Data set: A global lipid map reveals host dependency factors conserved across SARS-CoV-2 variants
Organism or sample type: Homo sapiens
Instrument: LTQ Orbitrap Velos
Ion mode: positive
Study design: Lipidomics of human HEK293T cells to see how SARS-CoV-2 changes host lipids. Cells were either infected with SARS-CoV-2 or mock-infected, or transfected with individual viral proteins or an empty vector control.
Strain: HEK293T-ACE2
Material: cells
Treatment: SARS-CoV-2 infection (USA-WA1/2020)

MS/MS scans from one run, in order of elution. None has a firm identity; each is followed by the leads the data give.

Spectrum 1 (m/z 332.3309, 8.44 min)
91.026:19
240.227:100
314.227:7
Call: Ion formula probably C23H42N+. A better scan would help confirm this. Some main peaks are unassigned, so the spectrum may be mixed.

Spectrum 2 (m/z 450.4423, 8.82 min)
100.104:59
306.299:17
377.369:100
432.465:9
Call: Composition C28H56N3O+; not identified further. A better scan would help confirm this.

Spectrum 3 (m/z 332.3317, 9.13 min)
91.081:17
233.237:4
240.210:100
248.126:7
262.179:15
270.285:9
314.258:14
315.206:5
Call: Ion formula probably C23H42N+. Some main peaks are unassigned, so the spectrum may be mixed.

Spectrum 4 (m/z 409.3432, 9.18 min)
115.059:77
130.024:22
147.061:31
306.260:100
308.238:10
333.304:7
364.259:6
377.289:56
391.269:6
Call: Composition C24H45N2O3+; not identified further. A better scan would help confirm this. Some main peaks are unassigned, so the spectrum may be mixed.

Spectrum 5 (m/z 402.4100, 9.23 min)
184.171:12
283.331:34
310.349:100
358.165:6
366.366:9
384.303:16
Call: Composition C28H52N+; not identified further.

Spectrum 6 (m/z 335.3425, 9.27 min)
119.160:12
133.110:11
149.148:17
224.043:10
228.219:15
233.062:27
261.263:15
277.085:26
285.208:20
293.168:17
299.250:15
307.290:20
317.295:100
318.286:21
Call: Ion formula probably C22H43N2+. Some main peaks are unassigned, so the spectrum may be mixed.

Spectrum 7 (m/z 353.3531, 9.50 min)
308.296:100 <C20H38NO+ (C2H7N lost)>
336.327:25 <C22H42NO+ (NH3 lost)>
353.354:64 <precursor>
Call: Likely formula C22H44N2O ([M+H]+, ion C22H45N2O+).
Ranked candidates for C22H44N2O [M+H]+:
- 0.10 N-[2-(dimethylamino)ethyl]octadec-9-enamide, CCCCCCCCC=CCCCCCCCC(=O)NCCN(C)C
- 0.90 other

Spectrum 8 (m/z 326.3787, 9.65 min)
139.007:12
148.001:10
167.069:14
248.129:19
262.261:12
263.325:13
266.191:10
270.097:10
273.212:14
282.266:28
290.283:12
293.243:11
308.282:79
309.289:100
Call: Ion formula probably C22H48N+. Some main peaks are unassigned, so the spectrum may be mixed.

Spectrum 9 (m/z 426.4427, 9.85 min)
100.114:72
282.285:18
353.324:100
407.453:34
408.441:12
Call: Composition C26H56N3O+; not identified further. A better scan would help confirm this. Some main peaks are unassigned, so the spectrum may be mixed.

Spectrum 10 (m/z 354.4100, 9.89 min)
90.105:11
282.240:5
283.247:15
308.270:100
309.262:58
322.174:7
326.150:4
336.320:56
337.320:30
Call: Ion formula probably C24H52N+. A better scan would help confirm this.

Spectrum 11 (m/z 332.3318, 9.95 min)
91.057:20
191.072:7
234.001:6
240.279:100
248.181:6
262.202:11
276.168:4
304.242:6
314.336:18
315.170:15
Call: Composition C23H42N+; not identified further. A better scan would help confirm this.

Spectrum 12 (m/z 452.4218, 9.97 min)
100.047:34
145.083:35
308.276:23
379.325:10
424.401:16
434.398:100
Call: Composition C27H54N3O2+; not identified further. A better scan would help confirm this. Some main peaks are unassigned, so the spectrum may be mixed.

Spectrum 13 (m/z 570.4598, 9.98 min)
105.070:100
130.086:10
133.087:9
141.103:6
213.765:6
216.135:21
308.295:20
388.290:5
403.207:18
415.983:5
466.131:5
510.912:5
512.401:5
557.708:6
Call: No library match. Formula: undetermined. Low-mass fragments fit 141.103 C7H13N2O+, 133.087 C6H13O3+, 130.086 C6H12NO2+, 105.070 C8H9+.

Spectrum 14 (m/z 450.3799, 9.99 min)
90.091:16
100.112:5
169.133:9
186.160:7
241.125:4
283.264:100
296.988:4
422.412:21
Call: Ion formula probably C24H52NO6+. A better scan would help confirm this. Some main peaks are unassigned, so the spectrum may be mixed.

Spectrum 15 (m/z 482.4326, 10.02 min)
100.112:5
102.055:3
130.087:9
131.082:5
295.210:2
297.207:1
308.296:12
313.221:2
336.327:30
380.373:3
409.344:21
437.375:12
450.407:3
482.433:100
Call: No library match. Candidate ion formulas, none certain: C28H56N3O3+ (80% of fragment height). Precursor loses C2H7N to 437.375. Low-mass fragments fit 131.082 C5H11N2O2+, 130.087 C6H12NO2+, 102.055 C4H8NO2+, 100.112 C6H14N+.
